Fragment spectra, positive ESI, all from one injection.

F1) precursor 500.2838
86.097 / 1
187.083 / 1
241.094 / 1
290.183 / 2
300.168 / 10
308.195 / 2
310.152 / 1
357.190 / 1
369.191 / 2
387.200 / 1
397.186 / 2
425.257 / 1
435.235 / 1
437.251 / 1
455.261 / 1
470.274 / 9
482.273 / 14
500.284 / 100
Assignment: Tentatively CC(C)CC(NC(=O)C(CC(C)C)NC(=O)C(Cc1ccccc1)NC(=O)C(N)CO)C(N)=O or a related isomer (C24H39N5O5, [M+Na]+). Likely class: Polypeptides. Estimated probability 0.52. RT 2.7 min.
Peak assignments: 86.097 = C5H12N+; 357.190 = C17H26N4NaO3+ (loss of C7H13NO2); 387.200 = C18H28N4NaO4+ (loss of C6H11NO); 425.257 = C24H33N4O3+ (loss of H6NNaO2); 437.251 = C23H34N4NaO3+ (loss of CH5NO2); 455.261 = C23H36N4NaO4+ (loss of CH3NO); 470.274 = C23H37N5NaO4+ (loss of CH2O); 482.273 = C24H37N5NaO4+ (loss of H2O); 500.284 = C24H39N5NaO5+ (precursor)

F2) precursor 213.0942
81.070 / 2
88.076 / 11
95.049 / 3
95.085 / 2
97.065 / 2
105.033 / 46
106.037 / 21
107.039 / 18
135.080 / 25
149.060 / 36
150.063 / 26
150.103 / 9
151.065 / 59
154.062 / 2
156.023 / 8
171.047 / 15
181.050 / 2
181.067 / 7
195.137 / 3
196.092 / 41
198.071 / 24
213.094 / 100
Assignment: C11H17O2S+; most likely C11H16O2S as [M+H]+. No structure assigned. Estimated probability 0.76. RT 2.7 min.
Peak assignments: 95.049 = C6H7O+ (loss of C5H10OS); 95.085 = C7H11+ (loss of C4H6O2S); 105.033 = C7H5O+ (loss of C4H12OS); 135.080 = C9H11O+ (loss of C2H6OS); 149.060 = C9H9O2+ (loss of C2H8S); 150.103 = C10H14O+•; 156.023 = C7H8O2S+•; 171.047 = C8H11O2S+ (loss of C3H6); 181.067 = C10H13OS+ (loss of CH4O); 196.092 = C11H16OS+•; 198.071 = C10H14O2S+•; 213.094 = C11H17O2S+ (precursor)

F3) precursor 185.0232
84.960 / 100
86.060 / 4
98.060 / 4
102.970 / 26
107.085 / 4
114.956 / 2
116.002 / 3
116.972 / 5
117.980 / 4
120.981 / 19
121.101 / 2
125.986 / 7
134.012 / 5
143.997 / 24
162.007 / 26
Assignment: Reads as calcium adduct ion (CaC5H9N2O3+). Estimated probability 0.93. RT 2.8 min.

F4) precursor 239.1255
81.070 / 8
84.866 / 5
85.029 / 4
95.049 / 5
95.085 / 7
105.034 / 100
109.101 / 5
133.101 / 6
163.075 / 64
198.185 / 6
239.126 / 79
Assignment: Low-mass fragments fit 95.085 C7H11+, 81.070 C6H9+. RT 3.6 min.

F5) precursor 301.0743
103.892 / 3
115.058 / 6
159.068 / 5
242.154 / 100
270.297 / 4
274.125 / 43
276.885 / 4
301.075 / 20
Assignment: Best ion formula, uncertain: C18H15NaOP+. Another ion of the same compound would help confirm this. Much of the strong signal is not assigned to this ion. RT 3.9 min.

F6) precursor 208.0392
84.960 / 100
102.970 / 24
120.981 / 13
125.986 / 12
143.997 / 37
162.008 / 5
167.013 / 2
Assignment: Reads as calcium adduct ion (CaC7H10N3O2+). Estimated probability 0.80. RT 4.1 min.

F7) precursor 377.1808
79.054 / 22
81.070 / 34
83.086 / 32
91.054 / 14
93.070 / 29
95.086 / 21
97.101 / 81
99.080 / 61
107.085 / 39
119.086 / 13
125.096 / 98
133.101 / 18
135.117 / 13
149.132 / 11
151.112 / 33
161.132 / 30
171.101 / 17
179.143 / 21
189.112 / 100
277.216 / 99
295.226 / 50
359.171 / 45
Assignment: Neutral losses: H2O to 359.171. Low-mass fragments fit 161.132 C12H17+, 149.132 C11H17+, 135.117 C10H15+, 133.101 C10H13+, 119.086 C9H11+, 107.085 C8H11+, 97.101 C7H13+, 95.086 C7H11+, 93.070 C7H9+, 91.054 C7H7+, 83.086 C6H11+, 81.070 C6H9+, 79.054 C6H7+. RT 4.5 min.

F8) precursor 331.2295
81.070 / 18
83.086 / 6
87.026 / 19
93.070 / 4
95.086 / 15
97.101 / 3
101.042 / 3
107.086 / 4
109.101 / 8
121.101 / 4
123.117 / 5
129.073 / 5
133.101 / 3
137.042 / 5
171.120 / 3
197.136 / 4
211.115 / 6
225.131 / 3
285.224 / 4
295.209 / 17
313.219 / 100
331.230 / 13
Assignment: C18H35O3S+; most likely C18H34O3S as [M+H]+. No structure assigned. Estimated probability 0.81. RT 4.6 min.
Chance of each structure for C18H34O3S [M+H]+: 7% O=C(O)CCCCCCCC1CCC(CCCCCCO)S1 (in silico); 4% 8-[3-[(2R)-2-hydroxyoctyl]thiiran-2-yl]octanoic acid, CCCCCCC(O)CC1SC1CCCCCCCC(=O)O; 89% something else
Peak assignments: 81.070 = C6H9+; 83.086 = C6H11+; 87.026 = C4H7S+; 93.070 = C7H9+; 95.086 = C7H11+; 109.101 = C8H13+; 123.117 = C9H15+; 129.073 = C7H13S+; 137.042 = C8H9S+ (loss of C10H26O3); 295.209 = C18H31OS+ (loss of 2 H2O); 313.219 = C18H33O2S+ (loss of H2O); 331.230 = C18H35O3S+ (precursor)

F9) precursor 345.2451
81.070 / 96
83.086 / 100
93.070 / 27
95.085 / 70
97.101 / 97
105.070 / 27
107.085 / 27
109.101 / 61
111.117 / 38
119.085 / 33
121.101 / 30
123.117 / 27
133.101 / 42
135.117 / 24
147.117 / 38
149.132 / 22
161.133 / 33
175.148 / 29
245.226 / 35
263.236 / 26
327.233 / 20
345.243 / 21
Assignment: Tentative formulas, best first: C19H37O3S+ 0.69. Assuming C19H37O3S+: main product ions: 327.233 C19H35O2S+, 263.236 C18H31O+, 245.226 C18H29+, 175.148 C13H19+, 161.133 C12H17+, 149.132 C11H17+, 147.117 C11H15+, 135.117 C10H15+, 133.101 C10H13+, 123.117 C9H15+, 121.101 C9H13+, 119.085 C9H11+, 111.117 C8H15+, 109.101 C8H13+, 107.085 C8H11+, 105.070 C8H9+, 97.101 C7H13+, 95.085 C7H11+, 93.070 C7H9+, 83.086 C6H11+, 81.070 C6H9+. RT 4.8 min.

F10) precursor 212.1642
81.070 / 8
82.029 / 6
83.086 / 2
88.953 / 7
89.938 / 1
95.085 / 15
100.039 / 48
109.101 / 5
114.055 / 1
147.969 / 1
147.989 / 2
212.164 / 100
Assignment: C12H22NO2+; most likely C12H21NO2 as [M+H]+. No structure assigned. Estimated probability 0.85. RT 4.9 min.
Peak assignments: 81.070 = C6H9+ (loss of C6H13NO2); 82.029 = C4H4NO+ (loss of C8H18O); 95.085 = C7H11+ (loss of C5H11NO2); 100.039 = C4H6NO2+ (loss of C8H16); 109.101 = C8H13+ (loss of C4H9NO2); 212.164 = C12H22NO2+ (precursor)

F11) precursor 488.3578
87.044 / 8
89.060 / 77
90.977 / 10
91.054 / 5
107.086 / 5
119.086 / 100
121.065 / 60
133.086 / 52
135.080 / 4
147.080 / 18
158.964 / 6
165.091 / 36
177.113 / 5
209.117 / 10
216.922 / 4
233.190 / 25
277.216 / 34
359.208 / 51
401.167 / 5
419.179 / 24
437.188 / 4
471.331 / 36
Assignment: [M+NH4]+ of C26H46O7, probably CC(C)(C)CC(C)(C)c1ccc(OCCOCCOCCOCCOCCOCCO)cc1. Likely class: Benzene and substituted derivatives. Estimated probability 0.75. RT 5.2 min.
Chance of each structure for C26H46O7 [M+NH4]+: 75% CC(C)(C)CC(C)(C)c1ccc(OCCOCCOCCOCCOCCOCCO)cc1; 25% something else
Peak assignments: 87.044 = C4H7O2+; 91.054 = C7H7+; 107.086 = C8H11+; 119.086 = C9H11+; 121.065 = C8H9O+; 135.080 = C9H11O+; 147.080 = C10H11O+; 165.091 = C10H13O2+; 209.117 = C12H17O3+; 233.190 = C16H25O+ (piece *CCOc1ccc(C(C)(C)CC(C)(C)C)cc1); 359.208 = C18H31O7+ (piece *c1ccc(OCCOCCOCCOCCOCCOCCO)cc1); 471.331 = C26H47O7+ (loss of NH3)

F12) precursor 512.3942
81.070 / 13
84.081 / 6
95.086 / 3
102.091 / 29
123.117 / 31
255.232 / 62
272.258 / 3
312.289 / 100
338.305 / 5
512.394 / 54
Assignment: C29H54NO6+; most likely C29H53NO6 as [M+H]+. No structure assigned. Estimated probability 0.77. RT 5.3 min.
Chance of each structure for C29H53NO6 [M+H]+: 17% CCCCCCCCCCCCCC(=O)OCCN1C(C)(C)CC(OC(=O)CCC(=O)O)CC1(C)C (in silico); 83% something else
Peak assignments: 81.070 = C6H9+; 84.081 = C5H10N+; 102.091 = C5H12NO+; 123.117 = C9H15+; 255.232 = C16H31O2+; 312.289 = C19H38NO2+; 338.305 = C21H40NO2+ (loss of C8H14O4); 512.394 = C29H54NO6+ (precursor)

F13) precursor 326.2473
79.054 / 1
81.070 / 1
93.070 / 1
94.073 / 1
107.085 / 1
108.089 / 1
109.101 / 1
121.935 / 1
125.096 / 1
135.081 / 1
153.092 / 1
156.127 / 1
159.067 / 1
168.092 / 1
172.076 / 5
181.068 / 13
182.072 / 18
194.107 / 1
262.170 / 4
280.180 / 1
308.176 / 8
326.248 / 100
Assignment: Low-mass fragments fit 125.096 C8H13O+, 109.101 C8H13+, 107.085 C8H11+, 93.070 C7H9+. RT 5.4 min.

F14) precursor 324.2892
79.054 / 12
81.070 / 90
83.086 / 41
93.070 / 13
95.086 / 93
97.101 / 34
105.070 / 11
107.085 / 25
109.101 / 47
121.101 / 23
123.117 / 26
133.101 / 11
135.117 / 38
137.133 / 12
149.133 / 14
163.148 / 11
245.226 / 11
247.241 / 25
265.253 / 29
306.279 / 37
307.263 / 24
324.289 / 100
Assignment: C20H38NO2+; most likely C20H37NO2 as [M+H]+. No structure assigned. Estimated probability 0.95. RT 5.7 min.
Peak assignments: 79.054 = C6H7+; 81.070 = C6H9+; 83.086 = C6H11+; 93.070 = C7H9+; 95.086 = C7H11+; 97.101 = C7H13+; 105.070 = C8H9+; 107.085 = C8H11+; 109.101 = C8H13+; 121.101 = C9H13+; 123.117 = C9H15+; 133.101 = C10H13+ (loss of C10H25NO2); 135.117 = C10H15+ (loss of C10H23NO2); 137.133 = C10H17+ (loss of C10H21NO2); 149.133 = C11H17+ (loss of C9H21NO2); 163.148 = C12H19+ (loss of C8H19NO2); 245.226 = C18H29+ (loss of C2H9NO2); 247.241 = C18H31+ (loss of C2H7NO2); 265.253 = C18H33O+ (loss of C2H5NO); 306.279 = C20H36NO+ (loss of H2O); 307.263 = C20H35O2+ (loss of NH3); 324.289 = C20H38NO2+ (precursor)

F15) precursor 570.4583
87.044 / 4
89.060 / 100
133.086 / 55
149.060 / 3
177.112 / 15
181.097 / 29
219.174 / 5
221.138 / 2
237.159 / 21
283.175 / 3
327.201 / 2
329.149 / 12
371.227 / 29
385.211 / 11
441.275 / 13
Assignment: C29H64NO9+; most likely C29H60O9 as [M+NH4]+. No structure assigned. This scan alone may not settle the call. Estimated probability 0.78. RT 6.0 min.
Chance of each structure for C29H60O9 [M+NH4]+: 17% CCCCCCCCCCCCCOCCOCCOCCOCCOCCOCCOCCOCCO; 3% CCCCCCCCCCCCOCCOCCOCCOCCOCCOCCOCCOCCOC; 80% something else
Peak assignments: 87.044 = C4H7O2+; 89.060 = C4H9O2+; 133.086 = C6H13O3+; 177.112 = C8H17O4+; 219.174 = C15H23O+; 371.227 = C16H35O9+ (loss of C13H29N)

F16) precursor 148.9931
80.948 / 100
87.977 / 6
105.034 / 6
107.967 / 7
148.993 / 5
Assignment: Likely inorganic or metal-containing ion. Estimated probability 0.80. RT 6.1 min.

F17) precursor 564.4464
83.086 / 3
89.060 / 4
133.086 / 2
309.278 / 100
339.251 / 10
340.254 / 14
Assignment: Likely CCCCCCCCC=CCCCCCCCC(=O)OCCOCCOCCOCCOCCOCCO or a close isomer (C30H58O8, [M+NH4]+). Likely class: Fatty Acyls. Estimated probability 0.74. RT 6.8 min.
Chance of each structure for C30H58O8 [M+NH4]+: 74% CCCCCCCCC=CCCCCCCCC(=O)OCCOCCOCCOCCOCCOCCO; 26% something else
Peak assignments: 309.278 = C20H37O2+

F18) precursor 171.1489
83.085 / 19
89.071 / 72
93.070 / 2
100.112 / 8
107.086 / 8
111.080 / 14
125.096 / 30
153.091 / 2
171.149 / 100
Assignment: C9H19N2O+; most likely C9H18N2O as [M+H]+. No structure assigned. Estimated probability 0.88. RT 7.1 min.
Chance of each structure for C9H18N2O [M+H]+: 7% 2-amino-N-cyclohexylpropanamide, CC(N)C(=O)NC1CCCCC1; 4% 2-(methylamino)-N-(1-methylcyclopentyl)acetamide, CNCC(=O)NC1(C)CCCC1; 4% 1-Cyclohexyl-3-ethylurea, CCNC(=O)NC1CCCCC1; 85% something else
Peak assignments: 83.085 = C6H11+ (loss of C3H8N2O); 89.071 = C3H9N2O+ (loss of C6H10); 100.112 = C6H14N+ (loss of C3H5NO); 107.086 = C8H11+ (loss of CH8N2O); 111.080 = C7H11O+ (loss of C2H8N2); 125.096 = C8H13O+ (loss of CH6N2); 171.149 = C9H19N2O+ (precursor)

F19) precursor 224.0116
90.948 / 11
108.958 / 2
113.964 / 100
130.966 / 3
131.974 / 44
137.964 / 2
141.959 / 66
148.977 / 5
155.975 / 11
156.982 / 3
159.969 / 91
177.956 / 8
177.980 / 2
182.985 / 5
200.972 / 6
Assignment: Likely inorganic or metal-containing ion. Estimated probability 0.80. RT 9.9 min.

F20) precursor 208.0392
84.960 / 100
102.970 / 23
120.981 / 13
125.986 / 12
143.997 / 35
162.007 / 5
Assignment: Reads as calcium adduct ion (CaC7H10N3O2+). Estimated probability 0.80. RT 10.0 min.

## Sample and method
Sample origin: Homo sapiens
MS platform: Q Exactive
Study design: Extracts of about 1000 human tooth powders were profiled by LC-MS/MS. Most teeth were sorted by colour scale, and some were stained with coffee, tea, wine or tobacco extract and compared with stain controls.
Clinical group: no disease reported
Method: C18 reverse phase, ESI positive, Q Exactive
Extract: methanol-water (1:1)
Material: tooth powder
Title: phase2 1000 teeth
Tags: Teeth, Stains
